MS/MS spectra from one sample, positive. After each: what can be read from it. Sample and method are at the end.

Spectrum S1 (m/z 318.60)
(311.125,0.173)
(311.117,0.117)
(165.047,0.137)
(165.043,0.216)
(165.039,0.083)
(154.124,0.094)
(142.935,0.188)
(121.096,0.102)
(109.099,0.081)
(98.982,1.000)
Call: Not annotated. Retention time: 11.8 min.

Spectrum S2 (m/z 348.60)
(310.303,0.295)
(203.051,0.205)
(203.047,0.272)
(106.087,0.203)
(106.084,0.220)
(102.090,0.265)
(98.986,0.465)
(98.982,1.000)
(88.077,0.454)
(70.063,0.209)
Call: Fragments with one fitting formula: 106.087 C4H12NO2+. Retention time: 11.8 min.

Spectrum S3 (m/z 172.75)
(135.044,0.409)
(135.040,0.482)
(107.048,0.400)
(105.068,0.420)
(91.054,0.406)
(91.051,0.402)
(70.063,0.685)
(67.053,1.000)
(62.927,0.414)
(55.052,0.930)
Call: Unknown. Retention time: 11.8 min.

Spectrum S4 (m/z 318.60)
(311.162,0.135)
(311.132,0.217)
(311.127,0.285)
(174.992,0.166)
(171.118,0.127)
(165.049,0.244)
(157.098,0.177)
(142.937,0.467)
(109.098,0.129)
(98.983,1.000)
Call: Unknown. Retention time: 11.8 min.

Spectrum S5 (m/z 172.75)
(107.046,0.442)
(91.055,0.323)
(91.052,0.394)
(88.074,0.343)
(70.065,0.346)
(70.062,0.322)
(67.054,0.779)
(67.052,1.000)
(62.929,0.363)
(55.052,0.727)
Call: Not annotated. Retention time: 11.8 min.

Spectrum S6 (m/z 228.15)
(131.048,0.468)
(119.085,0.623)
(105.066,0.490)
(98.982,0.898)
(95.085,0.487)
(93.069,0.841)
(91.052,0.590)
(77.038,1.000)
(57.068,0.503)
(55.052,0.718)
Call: Fragments with one fitting formula: 95.085 C7H11+. Retention time: 11.8 min.

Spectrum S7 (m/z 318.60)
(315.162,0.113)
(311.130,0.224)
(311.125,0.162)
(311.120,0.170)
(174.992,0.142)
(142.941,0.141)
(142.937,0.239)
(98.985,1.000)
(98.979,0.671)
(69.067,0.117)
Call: Not annotated. Retention time: 11.8 min.

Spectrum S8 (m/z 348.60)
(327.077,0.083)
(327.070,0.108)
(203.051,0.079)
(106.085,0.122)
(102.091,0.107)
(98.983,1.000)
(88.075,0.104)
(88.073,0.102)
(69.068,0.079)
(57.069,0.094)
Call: Fragments with one fitting formula: 102.091 C5H12NO+, 88.075 C4H10NO+. Retention time: 11.8 min.

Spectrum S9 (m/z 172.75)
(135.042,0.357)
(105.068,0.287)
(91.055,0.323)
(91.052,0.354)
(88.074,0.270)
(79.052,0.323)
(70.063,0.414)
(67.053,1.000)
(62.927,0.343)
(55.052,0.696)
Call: Unknown. Retention time: 11.8 min.

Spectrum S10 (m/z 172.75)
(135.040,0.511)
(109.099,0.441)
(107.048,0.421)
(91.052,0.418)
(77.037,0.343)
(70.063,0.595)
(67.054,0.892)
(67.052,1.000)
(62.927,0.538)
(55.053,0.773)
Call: Unassigned. Retention time: 11.9 min.

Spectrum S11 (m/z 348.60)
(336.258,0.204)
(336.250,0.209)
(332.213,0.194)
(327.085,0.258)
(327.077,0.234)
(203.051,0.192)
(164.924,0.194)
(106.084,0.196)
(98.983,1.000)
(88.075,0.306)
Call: Not annotated. Retention time: 11.9 min.

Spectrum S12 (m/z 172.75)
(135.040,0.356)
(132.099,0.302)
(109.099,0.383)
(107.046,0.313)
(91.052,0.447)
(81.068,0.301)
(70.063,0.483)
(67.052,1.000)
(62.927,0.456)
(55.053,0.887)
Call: No confident match or formula. Retention time: 11.9 min.

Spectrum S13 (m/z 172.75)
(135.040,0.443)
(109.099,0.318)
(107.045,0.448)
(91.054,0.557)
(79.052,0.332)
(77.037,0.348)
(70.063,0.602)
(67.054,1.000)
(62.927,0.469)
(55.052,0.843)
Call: No confident match or formula. Retention time: 11.9 min.

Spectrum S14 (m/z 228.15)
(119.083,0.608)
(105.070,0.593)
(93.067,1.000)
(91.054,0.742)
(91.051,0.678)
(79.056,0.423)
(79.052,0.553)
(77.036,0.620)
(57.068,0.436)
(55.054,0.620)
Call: Fragments with one fitting formula: 105.070 C8H9+, 55.054 C4H7+. Retention time: 11.9 min.

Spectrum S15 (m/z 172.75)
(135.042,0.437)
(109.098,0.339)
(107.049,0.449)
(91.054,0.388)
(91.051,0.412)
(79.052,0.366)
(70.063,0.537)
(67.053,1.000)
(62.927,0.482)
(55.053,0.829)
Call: No annotation. Retention time: 11.9 min.

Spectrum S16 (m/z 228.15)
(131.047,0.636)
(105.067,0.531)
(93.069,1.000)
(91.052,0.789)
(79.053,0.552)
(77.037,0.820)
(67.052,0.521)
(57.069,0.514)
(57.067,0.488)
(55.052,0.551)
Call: No confident match or formula. Retention time: 11.9 min.

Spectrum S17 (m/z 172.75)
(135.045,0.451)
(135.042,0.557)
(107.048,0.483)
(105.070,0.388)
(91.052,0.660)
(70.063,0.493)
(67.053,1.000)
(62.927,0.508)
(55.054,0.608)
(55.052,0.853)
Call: No annotation. Retention time: 11.9 min.

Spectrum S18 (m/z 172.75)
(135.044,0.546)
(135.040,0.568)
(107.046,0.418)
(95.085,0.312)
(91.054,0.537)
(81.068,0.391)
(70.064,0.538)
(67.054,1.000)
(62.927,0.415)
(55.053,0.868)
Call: No confident match or formula. Retention time: 11.9 min.

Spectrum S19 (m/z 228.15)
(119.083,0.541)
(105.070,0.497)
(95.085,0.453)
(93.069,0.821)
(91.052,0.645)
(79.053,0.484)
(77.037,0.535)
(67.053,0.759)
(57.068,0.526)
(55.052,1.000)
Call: Fragments with one fitting formula: 105.070 C8H9+, 95.085 C7H11+. Retention time: 11.9 min.

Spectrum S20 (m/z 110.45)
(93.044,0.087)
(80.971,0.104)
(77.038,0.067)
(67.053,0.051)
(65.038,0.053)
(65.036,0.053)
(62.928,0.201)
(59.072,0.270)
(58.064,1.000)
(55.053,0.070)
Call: Unassigned. Retention time: 11.9 min.

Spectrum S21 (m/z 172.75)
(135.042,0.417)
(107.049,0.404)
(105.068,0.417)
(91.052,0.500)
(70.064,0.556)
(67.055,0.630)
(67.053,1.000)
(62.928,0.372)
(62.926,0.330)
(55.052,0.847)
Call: No annotation. Retention time: 11.9 min.

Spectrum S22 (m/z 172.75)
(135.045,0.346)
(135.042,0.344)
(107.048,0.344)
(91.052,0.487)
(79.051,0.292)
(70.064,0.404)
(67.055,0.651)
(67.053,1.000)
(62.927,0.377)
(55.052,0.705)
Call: Unknown. Retention time: 11.9 min.

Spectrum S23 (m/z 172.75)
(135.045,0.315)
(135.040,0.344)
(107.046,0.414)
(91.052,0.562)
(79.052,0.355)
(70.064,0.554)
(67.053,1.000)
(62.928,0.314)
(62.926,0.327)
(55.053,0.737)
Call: Unassigned. Retention time: 11.9 min.

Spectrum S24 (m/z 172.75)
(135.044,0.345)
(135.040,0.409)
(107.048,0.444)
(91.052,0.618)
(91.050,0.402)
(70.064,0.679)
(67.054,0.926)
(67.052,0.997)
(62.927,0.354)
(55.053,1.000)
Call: Unknown. Retention time: 12.0 min.

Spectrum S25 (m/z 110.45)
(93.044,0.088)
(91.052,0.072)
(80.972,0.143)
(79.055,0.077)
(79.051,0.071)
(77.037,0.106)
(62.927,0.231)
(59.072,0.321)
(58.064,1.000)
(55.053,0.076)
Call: Unassigned. Retention time: 12.0 min.

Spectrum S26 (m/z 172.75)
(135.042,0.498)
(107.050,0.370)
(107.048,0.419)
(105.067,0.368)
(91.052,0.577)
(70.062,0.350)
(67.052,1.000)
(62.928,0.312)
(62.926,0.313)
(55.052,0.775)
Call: No confident match or formula. Retention time: 12.0 min.

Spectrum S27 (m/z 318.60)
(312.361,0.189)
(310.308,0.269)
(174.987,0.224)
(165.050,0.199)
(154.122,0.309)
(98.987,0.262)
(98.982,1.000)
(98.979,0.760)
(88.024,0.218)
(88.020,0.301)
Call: Not annotated. Retention time: 12.0 min.

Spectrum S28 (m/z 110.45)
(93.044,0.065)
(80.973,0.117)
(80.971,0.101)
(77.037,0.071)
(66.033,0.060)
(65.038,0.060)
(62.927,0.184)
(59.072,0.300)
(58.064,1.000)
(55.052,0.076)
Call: No annotation. Retention time: 12.0 min.

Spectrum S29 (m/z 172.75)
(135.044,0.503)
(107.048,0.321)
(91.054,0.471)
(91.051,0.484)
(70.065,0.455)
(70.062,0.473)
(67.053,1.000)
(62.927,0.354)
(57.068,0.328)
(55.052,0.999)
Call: Unassigned. Retention time: 12.0 min.

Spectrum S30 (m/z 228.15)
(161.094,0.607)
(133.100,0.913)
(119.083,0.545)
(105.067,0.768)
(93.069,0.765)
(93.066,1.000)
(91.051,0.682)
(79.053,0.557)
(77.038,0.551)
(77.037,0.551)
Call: No confident match or formula. Retention time: 12.0 min.

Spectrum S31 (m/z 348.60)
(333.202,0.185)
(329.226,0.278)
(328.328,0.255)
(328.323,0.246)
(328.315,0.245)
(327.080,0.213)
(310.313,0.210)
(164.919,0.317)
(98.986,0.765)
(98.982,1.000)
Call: No confident match or formula. Retention time: 12.0 min.

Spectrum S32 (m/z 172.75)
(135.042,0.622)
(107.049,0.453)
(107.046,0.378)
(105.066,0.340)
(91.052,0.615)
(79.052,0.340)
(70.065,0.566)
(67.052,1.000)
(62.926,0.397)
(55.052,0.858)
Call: Not annotated. Retention time: 12.0 min.

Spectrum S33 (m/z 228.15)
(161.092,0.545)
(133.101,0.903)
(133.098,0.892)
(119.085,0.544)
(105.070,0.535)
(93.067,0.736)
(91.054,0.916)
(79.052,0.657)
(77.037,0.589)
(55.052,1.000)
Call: Fragments with one fitting formula: 133.101 C10H13+, 105.070 C8H9+. Retention time: 12.0 min.

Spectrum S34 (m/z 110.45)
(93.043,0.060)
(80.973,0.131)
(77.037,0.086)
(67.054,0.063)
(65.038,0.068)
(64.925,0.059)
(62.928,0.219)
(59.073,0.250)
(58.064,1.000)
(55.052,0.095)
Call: No annotation. Retention time: 12.0 min.

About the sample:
Species named by the depositors: Water
Preparation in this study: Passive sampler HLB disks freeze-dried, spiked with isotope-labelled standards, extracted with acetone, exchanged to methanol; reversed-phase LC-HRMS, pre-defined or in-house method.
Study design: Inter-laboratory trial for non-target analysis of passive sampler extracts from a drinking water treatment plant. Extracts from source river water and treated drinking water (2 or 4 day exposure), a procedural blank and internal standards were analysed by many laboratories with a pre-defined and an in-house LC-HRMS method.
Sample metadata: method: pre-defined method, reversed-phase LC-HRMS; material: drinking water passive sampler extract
Keywords: Network
